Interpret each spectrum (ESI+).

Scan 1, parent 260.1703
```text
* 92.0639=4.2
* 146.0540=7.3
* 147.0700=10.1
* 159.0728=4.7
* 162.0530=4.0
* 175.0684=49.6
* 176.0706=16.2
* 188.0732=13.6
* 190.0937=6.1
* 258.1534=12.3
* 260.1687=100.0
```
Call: Probably not a sample metabolite as such: calcium adduct ion, CaC15H26N+. A better scan would help confirm this. It comes off at 7.6 min.

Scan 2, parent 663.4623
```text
* 147.1262=6.2
* 198.0936=6.8
* 243.9328=6.8
* 251.0421=5.7
* 307.1354=9.2
* 327.0783=23.5
* 383.1400=19.7 <C22H24O4P+>
* 384.1297=4.9
* 385.0547=8.6
* 393.4045=7.0 <C27H53O+>
* 439.2022=47.8 <C26H32O4P+>
* 440.2090=13.0
* 441.1837=5.4
* 494.9365=5.1
* 495.2650=100.0 <C30H40O4P+>
* 496.2591=31.6
* 551.3307=91.1 <C34H48O4P+>
* 552.3312=20.0
* 553.3367=11.1
* 607.3892=38.4 <C38H56O4P+>
* 608.4004=13.8
* 609.3839=4.3
* 641.4515=5.9
* 661.4818=8.9
* 663.4552=14.6 <C42H64O4P+ precursor>
```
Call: Likely Tris(2,4-di-tert-butylphenyl)phosphate, CC(C)(C)c1ccc(OP(=O)(Oc2ccc(C(C)(C)C)cc2C(C)(C)C)Oc2ccc(C(C)(C)C)cc2C(C)(C)C)c(C(C)(C)C)c1 (C42H63O4P, [M+H]+). It comes off at 7.6 min.
Ranked candidates for C42H63O4P [M+H]+: Tris(2,4-di-tert-butylphenyl)phosphate, CC(C)(C)c1ccc(OP(=O)(Oc2ccc(C(C)(C)C)cc2C(C)(C)C)Oc2ccc(C(C)(C)C)cc2C(C)(C)C)c(C(C)(C)C)c1, p=82%; not listed, p=18%

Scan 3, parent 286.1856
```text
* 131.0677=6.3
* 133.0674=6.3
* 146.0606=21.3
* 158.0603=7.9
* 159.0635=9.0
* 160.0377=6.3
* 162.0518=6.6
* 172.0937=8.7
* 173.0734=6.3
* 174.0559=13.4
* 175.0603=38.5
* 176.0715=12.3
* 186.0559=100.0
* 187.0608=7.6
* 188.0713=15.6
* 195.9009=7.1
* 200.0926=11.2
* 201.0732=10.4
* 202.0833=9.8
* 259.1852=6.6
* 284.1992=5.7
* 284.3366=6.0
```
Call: Probably not a sample metabolite as such: calcium adduct ion, CaC17H28N+. It comes off at 7.5 min.

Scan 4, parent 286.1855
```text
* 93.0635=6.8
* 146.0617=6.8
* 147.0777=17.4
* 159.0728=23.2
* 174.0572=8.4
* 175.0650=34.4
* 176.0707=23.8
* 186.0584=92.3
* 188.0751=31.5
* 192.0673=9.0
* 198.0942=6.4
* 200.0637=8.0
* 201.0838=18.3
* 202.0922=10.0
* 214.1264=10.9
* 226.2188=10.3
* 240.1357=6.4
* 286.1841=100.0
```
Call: Probably not a sample metabolite as such: calcium adduct ion, CaC17H28N+. It comes off at 7.6 min.

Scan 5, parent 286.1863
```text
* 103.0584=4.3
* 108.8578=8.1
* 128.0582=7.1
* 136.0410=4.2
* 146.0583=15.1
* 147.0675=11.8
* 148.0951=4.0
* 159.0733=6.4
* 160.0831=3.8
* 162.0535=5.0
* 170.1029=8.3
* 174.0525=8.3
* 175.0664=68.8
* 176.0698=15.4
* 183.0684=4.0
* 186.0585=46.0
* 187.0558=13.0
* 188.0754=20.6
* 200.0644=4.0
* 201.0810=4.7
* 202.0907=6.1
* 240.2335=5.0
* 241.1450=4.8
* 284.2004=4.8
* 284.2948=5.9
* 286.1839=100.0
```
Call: Probably not a sample metabolite as such: calcium adduct ion, CaC17H28N+. A better scan would help confirm this. It comes off at 7.7 min.

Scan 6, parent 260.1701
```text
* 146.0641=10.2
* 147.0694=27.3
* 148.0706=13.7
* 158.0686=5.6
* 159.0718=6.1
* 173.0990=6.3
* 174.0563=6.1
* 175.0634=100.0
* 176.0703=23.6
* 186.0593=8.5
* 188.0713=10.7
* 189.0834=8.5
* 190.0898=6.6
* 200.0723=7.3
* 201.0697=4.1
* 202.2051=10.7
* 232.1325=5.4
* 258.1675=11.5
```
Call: Probably not a sample metabolite as such: calcium adduct ion, CaC15H26N+. A better scan would help confirm this. It comes off at 7.5 min.

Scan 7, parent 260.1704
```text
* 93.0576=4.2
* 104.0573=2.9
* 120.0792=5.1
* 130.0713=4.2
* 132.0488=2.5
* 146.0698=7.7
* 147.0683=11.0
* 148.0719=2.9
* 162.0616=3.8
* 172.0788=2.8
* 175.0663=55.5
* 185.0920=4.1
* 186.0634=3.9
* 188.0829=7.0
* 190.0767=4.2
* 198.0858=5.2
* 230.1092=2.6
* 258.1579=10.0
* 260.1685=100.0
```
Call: Probably not a sample metabolite as such: calcium adduct ion, CaC15H26N+. A better scan would help confirm this. It comes off at 7.7 min.

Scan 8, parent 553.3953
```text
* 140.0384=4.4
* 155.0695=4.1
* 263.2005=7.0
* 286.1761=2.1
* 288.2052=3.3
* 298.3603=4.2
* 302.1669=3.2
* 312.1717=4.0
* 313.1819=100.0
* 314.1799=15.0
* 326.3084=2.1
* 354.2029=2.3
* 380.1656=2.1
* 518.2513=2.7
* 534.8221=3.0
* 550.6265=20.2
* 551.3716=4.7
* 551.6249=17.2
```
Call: Likely CCCCCCCCCCCCOC(=O)CCSCCC(=O)OCCCCCCC(O)CCCCC or a close isomer (C30H58O5S, [M+Na]+). This ion alone may not settle the call. It comes off at 7.7 min.

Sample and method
Source: Pseudomonas aeruginosa
Mass spectrometer: microTOF LC
Sample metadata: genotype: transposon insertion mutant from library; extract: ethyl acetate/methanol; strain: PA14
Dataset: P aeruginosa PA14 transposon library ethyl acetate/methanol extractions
